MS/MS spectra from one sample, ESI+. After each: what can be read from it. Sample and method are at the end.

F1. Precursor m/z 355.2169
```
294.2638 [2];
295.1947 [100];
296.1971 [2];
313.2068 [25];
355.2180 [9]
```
Formula candidates: C22H28FN2O+ 0.32. Mass differences fit C2H2O to 313.2068. Elutes at 2.3 min.

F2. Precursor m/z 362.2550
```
81.0704 [6] C6H9+;
93.0738 [2];
95.0871 [15];
131.0838 [3];
133.1049 [3];
215.1788 [11] C16H23+;
233.1874 [17];
251.2011 [28] C16H27O2+;
308.2220 [35] C18H30NO3+;
317.2977 [16];
321.2135 [84];
326.2319 [100] C18H32NO4+;
326.2545 [8];
327.2507 [4];
344.2406 [43] C18H34NO5+;
345.3023 [16];
362.2522 [51] C18H36NO6+ (precursor)
```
Ion formula probably C18H36NO6+. The call may need more than this one scan. Estimated probability 0.61. Elutes at 2.5 min.
Possible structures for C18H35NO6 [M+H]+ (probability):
  O=C(O)CNC(=O)CCCCCCCC(O)C(O)CCCCCCO (in silico) (0.10)
  something else (0.90)

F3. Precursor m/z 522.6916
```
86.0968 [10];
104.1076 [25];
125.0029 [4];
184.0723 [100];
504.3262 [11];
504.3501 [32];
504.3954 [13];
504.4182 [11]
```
Fragments with one fitting formula: 104.1076 C5H14NO+, 86.0968 C5H12N+. Commonly read as 104.1076 (choline), though other structures fit. Elutes at 2.5 min.

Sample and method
Sample origin: Homo sapiens
Study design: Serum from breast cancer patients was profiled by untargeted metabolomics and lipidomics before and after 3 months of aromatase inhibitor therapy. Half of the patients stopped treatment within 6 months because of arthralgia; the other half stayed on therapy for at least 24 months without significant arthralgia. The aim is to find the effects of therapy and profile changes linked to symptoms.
Method: positive mode
Material: serum
Treatment: before aromatase inhibitor therapy
Time: baseline
Clinical group: stopped therapy within 6 months due to arthralgia
Project: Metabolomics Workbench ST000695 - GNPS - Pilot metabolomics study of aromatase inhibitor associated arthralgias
